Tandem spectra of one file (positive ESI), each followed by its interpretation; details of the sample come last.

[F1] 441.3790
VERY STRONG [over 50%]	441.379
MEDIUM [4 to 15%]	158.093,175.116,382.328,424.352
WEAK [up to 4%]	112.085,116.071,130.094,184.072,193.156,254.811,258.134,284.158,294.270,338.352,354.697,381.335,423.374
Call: Main product ions: 424.352 C24H46N3O3+, 338.352 C21H44N3+, 184.072 C7H10N3O3+, 158.093 C6H12N3O2+, 116.071 C5H10NO2+. [M+H]+ of C24H48N4O3; a weak lead is CCCCCCCCCCCCCCCCCC(=O)NC(CCCN=C(N)N)C(=O)O or something close to it. Retention 487 s.

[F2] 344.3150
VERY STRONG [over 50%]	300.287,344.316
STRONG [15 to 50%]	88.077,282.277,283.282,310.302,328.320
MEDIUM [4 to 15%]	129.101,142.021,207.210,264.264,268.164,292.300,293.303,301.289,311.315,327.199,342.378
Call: Tentative composition C20H42NO3+. Retention 453 s.

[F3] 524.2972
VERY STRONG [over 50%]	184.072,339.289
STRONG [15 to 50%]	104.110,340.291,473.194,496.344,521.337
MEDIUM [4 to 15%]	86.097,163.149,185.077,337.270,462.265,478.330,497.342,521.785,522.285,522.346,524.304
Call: Peaks explained: 339.289 C21H39O3+, 86.097 C5H12N+. C24H47NO9P+; most likely C24H46NO9P as [M+H]+. No structure assigned. Retention 454 s.

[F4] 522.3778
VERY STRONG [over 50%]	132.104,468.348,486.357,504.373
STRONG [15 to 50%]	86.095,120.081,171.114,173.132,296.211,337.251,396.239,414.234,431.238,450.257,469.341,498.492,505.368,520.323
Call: Peaks explained: 486.357 C30H48NO4+, 468.348 C30H46NO3+, 396.239 C21H34NO6+, 173.132 C13H17+, 120.081 C8H10N+. Composition C30H52NO6+; not identified further. Some main peaks are unassigned, so the spectrum may be mixed. Retention 373 s.

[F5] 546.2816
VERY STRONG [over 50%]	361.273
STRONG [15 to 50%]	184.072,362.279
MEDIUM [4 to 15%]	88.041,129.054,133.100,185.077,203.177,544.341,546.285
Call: Composition C26H45NO9P+; not identified further. Class: Glycerophospholipids. This scan alone may not settle the call. Retention 425 s.

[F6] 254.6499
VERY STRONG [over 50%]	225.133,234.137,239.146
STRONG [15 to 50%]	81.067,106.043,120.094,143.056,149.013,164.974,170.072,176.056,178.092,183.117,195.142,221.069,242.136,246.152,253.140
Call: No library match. No formula scored well. Retention 416 s.

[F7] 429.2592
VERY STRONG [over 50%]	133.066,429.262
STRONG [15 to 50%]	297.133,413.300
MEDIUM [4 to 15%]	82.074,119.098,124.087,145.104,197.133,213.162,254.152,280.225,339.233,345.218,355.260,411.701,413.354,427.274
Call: Tentative composition C24H38NaO5+. This ion alone may not settle the call. Retention 367 s.

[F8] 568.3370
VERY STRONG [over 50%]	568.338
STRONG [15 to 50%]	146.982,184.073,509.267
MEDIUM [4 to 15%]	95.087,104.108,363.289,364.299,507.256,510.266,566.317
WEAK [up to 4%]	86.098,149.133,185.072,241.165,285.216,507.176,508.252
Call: Likely the lipid LPC 22:6 (C30H50NO7P, [M+H]+). This scan alone may not settle the call. Retention 452 s.

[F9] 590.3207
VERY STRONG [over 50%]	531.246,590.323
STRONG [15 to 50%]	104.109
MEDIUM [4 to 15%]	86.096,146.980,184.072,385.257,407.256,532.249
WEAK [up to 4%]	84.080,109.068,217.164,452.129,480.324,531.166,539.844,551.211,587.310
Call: Fragment formulas: 531.246 C27H41NaO7P+, 86.096 C5H12N+. Likely the lipid LPC 22:6 (C30H50NO7P, [M+Na]+). Retention 443 s.

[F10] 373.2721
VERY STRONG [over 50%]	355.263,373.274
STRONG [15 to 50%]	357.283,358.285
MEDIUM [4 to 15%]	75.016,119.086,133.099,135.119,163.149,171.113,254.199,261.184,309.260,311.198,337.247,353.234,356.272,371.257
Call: Assigned ions: 355.263 C24H35O2+, 261.184 C17H25O2+, 163.149 C12H19+, 119.086 C9H11+. Tentative composition C24H37O3+. Retention 382 s.

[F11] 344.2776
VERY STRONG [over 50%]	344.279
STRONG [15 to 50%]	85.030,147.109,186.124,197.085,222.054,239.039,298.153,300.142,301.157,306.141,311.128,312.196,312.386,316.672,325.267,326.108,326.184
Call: Tentative composition C19H38NO4+. This scan alone may not settle the call. Some main peaks are unassigned, so the spectrum may be mixed. Retention 376 s.

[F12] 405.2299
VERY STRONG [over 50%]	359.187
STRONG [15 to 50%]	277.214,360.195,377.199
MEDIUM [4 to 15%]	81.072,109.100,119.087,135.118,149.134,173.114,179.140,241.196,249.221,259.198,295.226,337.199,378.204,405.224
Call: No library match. No formula scored well. Precursor loses C2H4 to 377.199. Retention 387 s.

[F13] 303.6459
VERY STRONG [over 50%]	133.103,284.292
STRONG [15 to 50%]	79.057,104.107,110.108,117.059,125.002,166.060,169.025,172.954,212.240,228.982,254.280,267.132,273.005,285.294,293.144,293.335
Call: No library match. No formula scored well. Retention 442 s.

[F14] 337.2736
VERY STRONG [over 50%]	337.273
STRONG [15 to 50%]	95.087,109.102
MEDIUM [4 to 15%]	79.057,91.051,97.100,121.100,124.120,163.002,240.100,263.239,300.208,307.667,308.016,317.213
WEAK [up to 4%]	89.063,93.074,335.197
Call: Main product ions: 109.102 C8H13+, 97.100 C7H13+. Composition C21H37O3+; not identified further. Retention 428 s.

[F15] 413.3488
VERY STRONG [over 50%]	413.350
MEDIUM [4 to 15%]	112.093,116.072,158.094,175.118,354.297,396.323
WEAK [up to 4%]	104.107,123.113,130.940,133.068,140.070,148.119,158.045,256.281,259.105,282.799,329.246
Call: Fragment formulas: 396.323 C22H42N3O3+, 175.118 C6H15N4O2+, 104.107 C5H14NO+. C22H45N4O3+; most likely C22H44N4O3 as [M+H]+. No structure assigned. Retention 439 s.

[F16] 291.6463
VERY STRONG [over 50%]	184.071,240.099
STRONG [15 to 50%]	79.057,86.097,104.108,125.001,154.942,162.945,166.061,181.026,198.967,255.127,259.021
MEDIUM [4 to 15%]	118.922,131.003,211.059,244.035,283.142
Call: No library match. No formula scored well. Fragments with one fitting formula: 86.097 C5H12N+. Retention 433 s.

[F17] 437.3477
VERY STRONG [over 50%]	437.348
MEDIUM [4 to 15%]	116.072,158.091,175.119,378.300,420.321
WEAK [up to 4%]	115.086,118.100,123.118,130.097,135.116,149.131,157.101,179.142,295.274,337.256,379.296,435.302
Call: Fragment formulas: 420.321 C24H42N3O3+, 379.296 C22H39N2O3+, 378.300 C23H40NO3+, 175.119 C6H15N4O2+, 157.101 C12H13+, 130.097 C5H12N3O+. C24H45N4O3+; most likely C24H44N4O3 as [M+H]+. No structure assigned. Retention 422 s.

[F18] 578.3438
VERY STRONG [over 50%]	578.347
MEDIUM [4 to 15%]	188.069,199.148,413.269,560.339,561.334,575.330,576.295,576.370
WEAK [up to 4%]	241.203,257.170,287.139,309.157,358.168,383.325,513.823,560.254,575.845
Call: Tentative composition C33H49NNaO6+. Retention 378 s.

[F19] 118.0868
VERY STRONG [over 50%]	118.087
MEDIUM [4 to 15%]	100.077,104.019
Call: Tentative composition C5H12NO2+. This scan alone may not settle the call. Retention 372 s.

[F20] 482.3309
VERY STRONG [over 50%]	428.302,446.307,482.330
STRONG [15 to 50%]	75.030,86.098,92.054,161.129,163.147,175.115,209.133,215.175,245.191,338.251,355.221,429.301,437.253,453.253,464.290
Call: Tentative composition C27H48NO4S+. This scan alone may not settle the call. Retention 360 s.

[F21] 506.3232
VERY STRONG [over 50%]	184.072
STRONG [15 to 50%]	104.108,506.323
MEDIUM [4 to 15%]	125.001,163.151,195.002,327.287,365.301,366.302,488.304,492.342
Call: Tentative composition C25H49NO7P+. Class: Glycerophospholipids. This scan alone may not settle the call. Retention 486 s.

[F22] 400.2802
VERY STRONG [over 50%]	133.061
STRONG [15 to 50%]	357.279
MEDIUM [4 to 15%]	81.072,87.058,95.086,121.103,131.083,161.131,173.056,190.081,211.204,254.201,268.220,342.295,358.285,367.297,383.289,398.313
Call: Assigned ions: 133.061 C4H9N2O3+, 95.086 C7H11+. C20H38N3O5+; most likely C20H37N3O5 as [M+H]+. No structure assigned. Retention 418 s.
Structure candidates for C20H37N3O5 [M+H]+, most likely first: CCCCCCCCCCCCCC(=O)NCC(=O)NC(CC(N)=O)C(=O)O 0.43; CCCCCCCCCCCCCC(=O)NCC(=O)NCC(=O)NCC(=O)O 0.10; none of these 0.47

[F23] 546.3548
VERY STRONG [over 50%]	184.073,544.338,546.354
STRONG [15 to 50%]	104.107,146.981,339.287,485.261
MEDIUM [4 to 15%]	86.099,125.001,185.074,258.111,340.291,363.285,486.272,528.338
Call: Assigned ions: 184.073 C5H15NO4P+, 104.107 C5H14NO+. A weak lead: LPC 20:3, C28H52NO7P, [M+H]+. Retention 464 s.

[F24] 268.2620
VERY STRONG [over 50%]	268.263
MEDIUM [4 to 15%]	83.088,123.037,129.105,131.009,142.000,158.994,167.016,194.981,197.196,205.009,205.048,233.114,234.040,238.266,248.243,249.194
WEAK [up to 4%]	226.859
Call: Tentative composition C17H34NO+. This scan alone may not settle the call. Retention 394 s.

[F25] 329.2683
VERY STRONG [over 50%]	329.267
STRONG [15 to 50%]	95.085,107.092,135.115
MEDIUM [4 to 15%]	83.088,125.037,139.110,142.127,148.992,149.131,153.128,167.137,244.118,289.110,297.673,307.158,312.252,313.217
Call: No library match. No formula scored well. Fragments with one fitting formula: 153.128 C10H17O+, 95.085 C7H11+. Retention 401 s.

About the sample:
Species: Mus musculus
Instrument: maXis
Preparation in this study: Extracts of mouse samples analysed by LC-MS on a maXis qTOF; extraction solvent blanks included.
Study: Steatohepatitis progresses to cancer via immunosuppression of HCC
